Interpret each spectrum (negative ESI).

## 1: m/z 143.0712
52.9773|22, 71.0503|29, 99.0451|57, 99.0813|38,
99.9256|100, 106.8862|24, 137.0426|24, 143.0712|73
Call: Ion formula C7H11O3-; adduct and structure open. The spectrum may be mixed. Retention 21.2 min. Collision energy 40.

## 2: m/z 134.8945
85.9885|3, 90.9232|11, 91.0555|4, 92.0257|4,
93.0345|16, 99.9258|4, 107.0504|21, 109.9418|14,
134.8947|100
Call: No confident formula. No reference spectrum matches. The spectrum may be mixed. Retention 21.2 min. Collision energy 40.

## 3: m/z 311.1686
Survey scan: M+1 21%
183.0121|45 (C8H7O3S-), 184.0191|3, 197.0275|3 (C9H9O3S-), 199.0034|3,
218.8364|2, 311.1689|100 (C17H27O3S- precursor)
Call: [M-H]- of C17H28O3S; a weak lead is 4-undecylbenzenesulfonic acid, CCCCCCCCCCCc1ccc(S(=O)(=O)O)cc1 or something close to it. Class: Benzene and substituted derivatives. Retention 21.3 min. Collision energy 40.
Ranked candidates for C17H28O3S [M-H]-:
  4-undecylbenzenesulfonic acid, CCCCCCCCCCCc1ccc(S(=O)(=O)O)cc1 (0.56)
  4-undecan-3-ylbenzenesulfonic acid, CCCCCCCCC(CC)c1ccc(S(=O)(=O)O)cc1 (0.07)
  C11-LAS, CCCCCCC(CCCC)c1ccc(S(=O)(=O)O)cc1 (0.04)
  other (0.33)

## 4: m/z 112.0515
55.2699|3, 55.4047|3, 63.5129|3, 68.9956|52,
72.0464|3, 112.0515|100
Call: Ion formula probably C4H6N3O-. Retention 21.2 min. Collision energy 40.

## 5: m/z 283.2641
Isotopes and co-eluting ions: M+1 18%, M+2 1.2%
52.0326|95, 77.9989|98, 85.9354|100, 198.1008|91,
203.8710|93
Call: Ion formula probably C18H35O2-. Some main peaks are unassigned, so the spectrum may be mixed. Retention 21.1 min. Collision energy 40.

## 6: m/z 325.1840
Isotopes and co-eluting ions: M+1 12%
87.9589|2, 183.0121|44 (C8H7O3S-), 197.0278|9 (C9H9O3S-), 198.0361|3,
232.0832|6, 281.1664|3, 325.1847|100 (C18H29O3S- precursor)
Call: [M-H]- of C18H30O3S; a weak lead is 4-dodecan-6-ylbenzenesulfonic acid, CCCCCCC(CCCCC)c1ccc(S(=O)(=O)O)cc1 or something close to it. Class: Benzene and substituted derivatives. Retention 21.2 min. Collision energy 40.
Ranked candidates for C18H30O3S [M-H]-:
  4-dodecan-3-ylbenzenesulfonic acid, CCCCCCCCCC(CC)c1ccc(S(=O)(=O)O)cc1 (0.30)
  4-dodecan-2-ylbenzenesulfonic acid, CCCCCCCCCCC(C)c1ccc(S(=O)(=O)O)cc1 (0.09)
  4-dodecan-6-ylbenzenesulfonic acid, CCCCCCC(CCCCC)c1ccc(S(=O)(=O)O)cc1 (0.03)
  4-(4,6,8-trimethylnonan-3-yl)benzenesulfonic acid, CCC(c1ccc(S(=O)(=O)O)cc1)C(C)CC(C)CC(C)C (0.03)
  other (0.55)

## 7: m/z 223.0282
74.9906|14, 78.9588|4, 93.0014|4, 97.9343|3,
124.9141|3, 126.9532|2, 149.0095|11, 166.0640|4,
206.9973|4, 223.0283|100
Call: Formula candidates: C7H11O6S- (score 0.71, explains 56%). If right, neutral C7H12O6S, [M-H]-. Under C7H11O6S-: fragments: 206.9973 C6H7O6S-, 149.0095 C4H5O6-, 93.0014 C2H5O2S-, 74.9906 C2H3OS-. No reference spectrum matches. Retention 21.2 min. Collision energy 40.

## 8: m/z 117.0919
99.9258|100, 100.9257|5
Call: Ion formula probably C6H13O2-. The spectrum may be mixed. Retention 21.2 min. Collision energy 40.

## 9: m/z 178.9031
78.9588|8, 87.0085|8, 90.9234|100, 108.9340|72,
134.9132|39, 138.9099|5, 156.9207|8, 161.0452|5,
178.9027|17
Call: Likely inorganic or metal-containing ion. Retention 21.2 min. Collision energy 40.

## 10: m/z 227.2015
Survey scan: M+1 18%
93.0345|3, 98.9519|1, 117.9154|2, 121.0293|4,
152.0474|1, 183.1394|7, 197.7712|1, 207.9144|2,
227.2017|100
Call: C14H27O2-; most likely C14H28O2 as [M-H]-. No structure assigned. Retention 21.2 min. Collision energy 40.

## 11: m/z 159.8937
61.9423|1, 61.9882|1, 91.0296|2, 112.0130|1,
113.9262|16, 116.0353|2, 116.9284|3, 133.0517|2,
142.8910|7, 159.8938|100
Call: Likely inorganic or metal-containing ion. Retention 21.1 min. Collision energy 40.

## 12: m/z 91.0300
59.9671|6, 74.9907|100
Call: Ion formula probably C5H3N2-. This ion alone may not settle the call. Some main peaks are unassigned, so the spectrum may be mixed. The spectrum may be mixed. Retention 21.2 min. Collision energy 40.

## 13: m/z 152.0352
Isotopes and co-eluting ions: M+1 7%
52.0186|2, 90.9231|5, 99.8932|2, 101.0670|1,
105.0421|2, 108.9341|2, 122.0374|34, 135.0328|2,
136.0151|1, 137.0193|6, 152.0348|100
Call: Ion formula C7H6NO3-; adduct and structure open. A better scan would help confirm this. Retention 21.2 min. Collision energy 40.

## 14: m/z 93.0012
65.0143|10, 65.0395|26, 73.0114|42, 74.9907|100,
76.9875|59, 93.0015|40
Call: Ion formula probably C2H5O2S-. This ion alone may not settle the call. The spectrum may be mixed. Retention 21.2 min. Collision energy 40.

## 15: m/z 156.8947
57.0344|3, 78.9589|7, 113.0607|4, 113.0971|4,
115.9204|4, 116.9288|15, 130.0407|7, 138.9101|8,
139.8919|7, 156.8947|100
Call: Likely inorganic or metal-containing ion. The spectrum may be mixed. Retention 21.2 min. Collision energy 40.

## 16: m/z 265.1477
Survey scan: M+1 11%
96.9600|93 (HO4S-), 142.9247|3, 229.7452|6, 265.1473|100 (C12H25O4S- precursor)
Call: [M-H]- of C12H26O4S; a weak lead is Dodecyl sulfate, CCCCCCCCCCCCOS(=O)(=O)O or something close to it. Retention 21.2 min. Collision energy 40.
Ranked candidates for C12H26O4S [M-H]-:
  Dodecyl sulfate, CCCCCCCCCCCCOS(=O)(=O)O (0.52)
  dodecan-5-yl hydrogen sulfate, CCCCCCCC(CCCC)OS(=O)(=O)O (0.04)
  dodecan-4-yl hydrogen sulfate, CCCCCCCCC(CCC)OS(=O)(=O)O (0.03)
  other (0.41)

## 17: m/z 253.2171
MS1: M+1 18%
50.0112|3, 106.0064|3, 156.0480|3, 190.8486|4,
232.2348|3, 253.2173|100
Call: Ion formula C16H29O2-; adduct and structure open. Retention 21.2 min. Collision energy 40.

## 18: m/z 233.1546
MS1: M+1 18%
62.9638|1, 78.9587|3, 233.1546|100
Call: Ion formula C15H21O2-; adduct and structure open. A better scan would help confirm this. Retention 21.2 min. Collision energy 40.

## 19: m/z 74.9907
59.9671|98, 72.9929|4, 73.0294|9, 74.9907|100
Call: C2H3OS-; most likely C2H4OS as [M-H]-. No structure assigned. The spectrum may be mixed. Retention 21.1 min. Collision energy 40.
Ranked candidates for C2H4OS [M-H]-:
  Thioacetic acid, CC(=O)S (0.55)
  other (0.45)

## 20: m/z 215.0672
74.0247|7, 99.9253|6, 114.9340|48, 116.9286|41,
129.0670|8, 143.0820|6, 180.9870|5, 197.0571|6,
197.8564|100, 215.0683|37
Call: No confident formula. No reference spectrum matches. The spectrum may be mixed. Retention 21.2 min. Collision energy 40.

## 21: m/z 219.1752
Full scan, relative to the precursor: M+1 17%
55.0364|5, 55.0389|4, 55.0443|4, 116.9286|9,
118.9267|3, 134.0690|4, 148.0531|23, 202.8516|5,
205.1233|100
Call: Ion formula probably C15H23O-. Some main peaks are unassigned, so the spectrum may be mixed. Retention 21.2 min. Collision energy 40.

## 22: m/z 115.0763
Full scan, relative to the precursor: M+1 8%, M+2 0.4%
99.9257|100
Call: Ion formula probably C6H11O2-. This ion alone may not settle the call. Some main peaks are unassigned, so the spectrum may be mixed. Retention 21.1 min. Collision energy 40.

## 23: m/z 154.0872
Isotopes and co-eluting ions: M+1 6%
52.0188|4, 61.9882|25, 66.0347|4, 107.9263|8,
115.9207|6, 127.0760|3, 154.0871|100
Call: Ion formula probably C8H12NO2-. Retention 21.2 min. Collision energy 40.

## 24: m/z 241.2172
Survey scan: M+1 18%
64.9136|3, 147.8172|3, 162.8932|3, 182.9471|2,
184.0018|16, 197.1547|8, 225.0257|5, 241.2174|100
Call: C15H29O2-; most likely C15H30O2 as [M-H]-. No structure assigned. Retention 21.1 min. Collision energy 40.

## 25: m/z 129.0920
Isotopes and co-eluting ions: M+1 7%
50.9144|1, 58.9936|2, 59.0135|2 (C2H3O2- (loss of C5H10)), 85.0656|3 (C5H9O- (loss of C2H4O)),
129.0920|100 (C7H13O2- precursor)
Call: C7H13O2-; most likely C7H14O2 as [M-H]-. No structure assigned. Retention 21.2 min. Collision energy 40.
Ranked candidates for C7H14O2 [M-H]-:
  CCC(C)CCC(=O)O (0.41)
  alpha-ethyl valeric acid, CCCC(CC)C(=O)O (0.10)
  CCCC(C)CC(=O)O (0.07)
  other (0.42)

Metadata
Acquired on: Thermo Q Exactive HF-X Orbitrap
Run type: pooled QC
Method: data-dependent MS/MS, negative mode
Sample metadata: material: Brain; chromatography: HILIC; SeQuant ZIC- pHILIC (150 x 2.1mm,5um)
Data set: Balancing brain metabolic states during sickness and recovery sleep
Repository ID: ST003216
